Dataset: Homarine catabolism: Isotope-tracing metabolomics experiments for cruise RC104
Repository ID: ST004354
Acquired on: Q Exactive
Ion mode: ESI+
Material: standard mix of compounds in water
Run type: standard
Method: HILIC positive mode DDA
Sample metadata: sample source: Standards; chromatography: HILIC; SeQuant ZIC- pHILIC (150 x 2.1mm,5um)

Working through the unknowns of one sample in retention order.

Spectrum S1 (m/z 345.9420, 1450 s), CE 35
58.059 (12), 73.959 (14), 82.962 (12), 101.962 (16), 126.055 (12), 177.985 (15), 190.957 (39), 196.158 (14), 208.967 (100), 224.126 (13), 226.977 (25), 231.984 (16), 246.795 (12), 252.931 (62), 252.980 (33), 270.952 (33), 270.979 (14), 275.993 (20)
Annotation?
Likely inorganic or metal-containing ion.

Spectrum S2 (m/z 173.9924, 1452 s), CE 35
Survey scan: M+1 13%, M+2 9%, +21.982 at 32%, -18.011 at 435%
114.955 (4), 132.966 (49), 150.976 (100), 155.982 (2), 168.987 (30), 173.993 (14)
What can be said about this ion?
Likely inorganic or metal-containing ion.

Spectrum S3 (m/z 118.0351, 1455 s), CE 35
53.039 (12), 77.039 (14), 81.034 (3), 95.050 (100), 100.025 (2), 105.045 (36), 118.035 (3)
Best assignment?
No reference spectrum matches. No confident formula. The spectrum may be mixed.

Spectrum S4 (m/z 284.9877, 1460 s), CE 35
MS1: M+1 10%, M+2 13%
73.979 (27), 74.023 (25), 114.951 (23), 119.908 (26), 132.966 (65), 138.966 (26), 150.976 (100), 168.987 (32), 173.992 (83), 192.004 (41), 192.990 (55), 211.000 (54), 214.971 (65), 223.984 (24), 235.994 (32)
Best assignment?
Likely inorganic or metal-containing ion. This scan alone may not settle the call.

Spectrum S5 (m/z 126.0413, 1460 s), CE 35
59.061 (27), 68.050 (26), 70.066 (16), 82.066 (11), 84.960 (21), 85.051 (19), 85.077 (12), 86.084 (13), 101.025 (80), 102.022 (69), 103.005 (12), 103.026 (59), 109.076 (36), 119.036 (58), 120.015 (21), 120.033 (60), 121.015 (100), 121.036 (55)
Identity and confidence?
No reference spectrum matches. No confident formula. The spectrum may be mixed.

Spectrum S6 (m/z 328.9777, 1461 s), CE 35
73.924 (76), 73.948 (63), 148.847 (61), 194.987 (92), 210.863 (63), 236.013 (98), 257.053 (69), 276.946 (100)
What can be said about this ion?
Likely inorganic or metal-containing ion.

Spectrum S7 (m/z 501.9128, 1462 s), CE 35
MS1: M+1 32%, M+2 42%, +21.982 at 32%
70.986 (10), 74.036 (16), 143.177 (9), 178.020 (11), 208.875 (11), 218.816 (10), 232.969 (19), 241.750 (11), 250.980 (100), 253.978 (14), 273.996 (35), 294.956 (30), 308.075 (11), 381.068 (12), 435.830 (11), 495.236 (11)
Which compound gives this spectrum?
Likely inorganic or metal-containing ion.

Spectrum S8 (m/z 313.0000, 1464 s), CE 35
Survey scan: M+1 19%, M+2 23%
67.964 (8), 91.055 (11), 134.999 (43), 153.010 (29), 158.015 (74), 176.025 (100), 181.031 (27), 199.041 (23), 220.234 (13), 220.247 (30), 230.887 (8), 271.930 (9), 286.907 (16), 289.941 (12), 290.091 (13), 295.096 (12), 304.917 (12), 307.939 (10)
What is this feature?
Likely inorganic or metal-containing ion. This scan alone may not settle the call.

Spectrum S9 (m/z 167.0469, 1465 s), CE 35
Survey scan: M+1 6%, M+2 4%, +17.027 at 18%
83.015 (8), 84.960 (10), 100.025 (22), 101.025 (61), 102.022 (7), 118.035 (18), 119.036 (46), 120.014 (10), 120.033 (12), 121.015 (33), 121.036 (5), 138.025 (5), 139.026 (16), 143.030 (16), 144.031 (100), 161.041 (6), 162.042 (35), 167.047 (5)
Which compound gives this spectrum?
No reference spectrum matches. No confident formula.

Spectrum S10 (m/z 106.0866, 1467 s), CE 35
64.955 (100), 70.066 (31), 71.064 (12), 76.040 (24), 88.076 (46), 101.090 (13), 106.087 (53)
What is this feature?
Diethanolamine, OCCNCCO; C4H11NO2, [M+H]+. No standard was run. The spectrum may be mixed.

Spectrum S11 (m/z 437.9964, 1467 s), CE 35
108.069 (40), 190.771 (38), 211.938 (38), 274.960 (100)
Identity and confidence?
Likely inorganic or metal-containing ion.

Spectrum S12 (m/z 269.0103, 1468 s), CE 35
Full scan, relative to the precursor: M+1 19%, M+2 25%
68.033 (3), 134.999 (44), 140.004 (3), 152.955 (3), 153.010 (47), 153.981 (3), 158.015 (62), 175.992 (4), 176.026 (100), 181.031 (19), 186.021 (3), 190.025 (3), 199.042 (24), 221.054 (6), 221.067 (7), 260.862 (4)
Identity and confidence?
Likely metal adduct ion.

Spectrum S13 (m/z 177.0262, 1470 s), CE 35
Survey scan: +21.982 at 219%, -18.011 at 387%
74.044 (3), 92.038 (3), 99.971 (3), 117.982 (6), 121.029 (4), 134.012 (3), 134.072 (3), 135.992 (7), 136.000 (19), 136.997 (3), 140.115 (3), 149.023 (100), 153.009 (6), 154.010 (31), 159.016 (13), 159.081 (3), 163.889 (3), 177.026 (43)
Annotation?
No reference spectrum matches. No confident formula. Losses from the precursor: H2O to 159.016.

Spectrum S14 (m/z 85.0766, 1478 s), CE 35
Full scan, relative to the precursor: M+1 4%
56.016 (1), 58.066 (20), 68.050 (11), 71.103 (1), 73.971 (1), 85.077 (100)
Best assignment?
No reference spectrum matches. No confident formula. Losses from the precursor: NH3 to 68.050, HCN to 58.066.

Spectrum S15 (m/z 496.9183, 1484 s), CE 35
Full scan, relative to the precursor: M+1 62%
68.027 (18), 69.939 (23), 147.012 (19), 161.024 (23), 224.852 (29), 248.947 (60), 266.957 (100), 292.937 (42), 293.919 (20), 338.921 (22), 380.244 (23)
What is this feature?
Likely inorganic or metal-containing ion.

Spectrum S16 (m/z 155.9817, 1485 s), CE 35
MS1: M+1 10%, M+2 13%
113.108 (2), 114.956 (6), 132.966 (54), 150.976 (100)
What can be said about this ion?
Likely inorganic or metal-containing ion.

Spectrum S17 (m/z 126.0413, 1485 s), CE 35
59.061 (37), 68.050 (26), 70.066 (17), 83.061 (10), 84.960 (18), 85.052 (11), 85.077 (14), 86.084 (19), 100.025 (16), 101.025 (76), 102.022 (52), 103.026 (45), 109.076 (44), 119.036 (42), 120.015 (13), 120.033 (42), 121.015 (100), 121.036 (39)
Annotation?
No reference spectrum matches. No confident formula. The spectrum may be mixed.

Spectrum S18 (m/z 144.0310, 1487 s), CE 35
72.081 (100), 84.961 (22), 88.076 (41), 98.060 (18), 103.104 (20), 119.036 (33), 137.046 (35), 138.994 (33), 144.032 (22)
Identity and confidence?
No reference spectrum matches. No confident formula. The spectrum may be mixed.

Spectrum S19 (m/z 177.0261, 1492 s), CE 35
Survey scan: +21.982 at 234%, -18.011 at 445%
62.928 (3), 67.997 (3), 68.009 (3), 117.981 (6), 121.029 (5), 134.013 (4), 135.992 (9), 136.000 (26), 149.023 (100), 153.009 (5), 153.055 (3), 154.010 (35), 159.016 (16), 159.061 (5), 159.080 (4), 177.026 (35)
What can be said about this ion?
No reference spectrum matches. No confident formula. Losses from the precursor: H2O to 159.016.

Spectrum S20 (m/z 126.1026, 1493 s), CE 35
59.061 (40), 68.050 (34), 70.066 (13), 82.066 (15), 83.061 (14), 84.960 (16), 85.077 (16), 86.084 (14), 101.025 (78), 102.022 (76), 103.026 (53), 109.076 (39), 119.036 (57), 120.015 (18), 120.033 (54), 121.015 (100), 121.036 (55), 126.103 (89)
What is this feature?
Ion C6H12N3+, likely [M+H]+ of C6H11N3; structure open. Some main peaks are unassigned, so the spectrum may be mixed. The spectrum may be mixed.

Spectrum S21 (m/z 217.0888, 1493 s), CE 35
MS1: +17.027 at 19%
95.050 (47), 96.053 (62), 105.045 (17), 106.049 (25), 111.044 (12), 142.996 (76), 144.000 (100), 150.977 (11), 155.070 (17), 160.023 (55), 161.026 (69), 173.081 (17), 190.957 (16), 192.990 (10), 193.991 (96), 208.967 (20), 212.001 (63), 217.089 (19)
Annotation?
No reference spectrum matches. No confident formula. Losses from the precursor: C4H8 to 161.026. Fragments with one fitting formula: 155.070 C8H11O3+, 111.044 C6H7O2+, 95.050 C6H7O+.

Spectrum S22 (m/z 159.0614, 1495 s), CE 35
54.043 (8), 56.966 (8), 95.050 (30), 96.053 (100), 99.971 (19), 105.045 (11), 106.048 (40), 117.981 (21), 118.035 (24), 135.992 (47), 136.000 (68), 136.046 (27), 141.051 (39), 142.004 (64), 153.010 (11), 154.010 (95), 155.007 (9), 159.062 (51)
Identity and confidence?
Probably not a sample metabolite as such: magnesium adduct ion, MgC4H11N2O3+. The spectrum may be mixed.

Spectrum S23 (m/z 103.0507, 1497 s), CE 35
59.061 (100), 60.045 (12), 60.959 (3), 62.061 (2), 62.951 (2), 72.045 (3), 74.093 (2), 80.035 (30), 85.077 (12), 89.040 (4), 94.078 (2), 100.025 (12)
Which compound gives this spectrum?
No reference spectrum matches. No confident formula. Losses from the precursor: CO2 to 59.061. The spectrum may be mixed.

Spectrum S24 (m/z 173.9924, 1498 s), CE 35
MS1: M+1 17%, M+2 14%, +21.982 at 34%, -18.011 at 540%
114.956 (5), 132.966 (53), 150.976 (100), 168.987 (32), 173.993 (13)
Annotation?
Likely inorganic or metal-containing ion.

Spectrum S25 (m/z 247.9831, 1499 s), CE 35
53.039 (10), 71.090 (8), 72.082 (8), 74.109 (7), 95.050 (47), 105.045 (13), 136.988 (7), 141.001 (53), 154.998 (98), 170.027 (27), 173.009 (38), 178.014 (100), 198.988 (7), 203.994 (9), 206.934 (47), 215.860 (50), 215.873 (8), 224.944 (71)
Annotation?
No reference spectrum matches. No confident formula. Fragments with one fitting formula: 173.009 C6H5O6+.
